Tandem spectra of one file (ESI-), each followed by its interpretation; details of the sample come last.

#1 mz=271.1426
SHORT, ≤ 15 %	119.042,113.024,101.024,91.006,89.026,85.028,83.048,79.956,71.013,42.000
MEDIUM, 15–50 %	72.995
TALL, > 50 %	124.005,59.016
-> Fragments with one fitting formula: 59.016 C2H3O2-. The spectrum may be mixed. Retention time: 4.9 min.

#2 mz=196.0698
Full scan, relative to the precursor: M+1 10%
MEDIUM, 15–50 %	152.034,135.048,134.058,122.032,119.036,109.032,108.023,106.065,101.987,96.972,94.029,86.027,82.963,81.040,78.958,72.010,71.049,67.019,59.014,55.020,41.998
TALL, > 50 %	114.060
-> Fragments with one fitting formula: 72.010 C2H2NO2-, 59.014 C2H3O2-, 55.020 C3H3O-. Retention time: 4.9 min.

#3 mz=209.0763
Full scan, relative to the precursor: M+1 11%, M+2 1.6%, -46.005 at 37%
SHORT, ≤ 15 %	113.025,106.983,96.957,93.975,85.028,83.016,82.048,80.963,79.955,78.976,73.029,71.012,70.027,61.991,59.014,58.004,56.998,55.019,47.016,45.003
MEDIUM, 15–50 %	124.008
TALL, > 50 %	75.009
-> Fragments with one fitting formula: 75.009 C2H3O3-, 59.014 C2H3O2-, 56.998 C2HO2-. Tentative formulas, best first: C6H13N2O6- (51% of fragment height). Retention time: 4.9 min.

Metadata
Sample origin: Haliotis discus hannai
Acquired on: ABI Sciex 5600 TripleTOF
Acclimation: 30 °C for 62 days
Treatment: 31 °C acute heat for 3 hours
Material: hepatopancreas
Method: negative ion mode, HILIC
Sample: heat exposure: group H exposure to 31°C for 3hours; chromatography: HILIC; Acquity UPLC BEH Amide (100 x 2.1mm, 1.7µm)
Data set: Metabolomics Adaptation of Juvenile Pacific Abalone Haliotis discus hannai to Heat Stress
Repository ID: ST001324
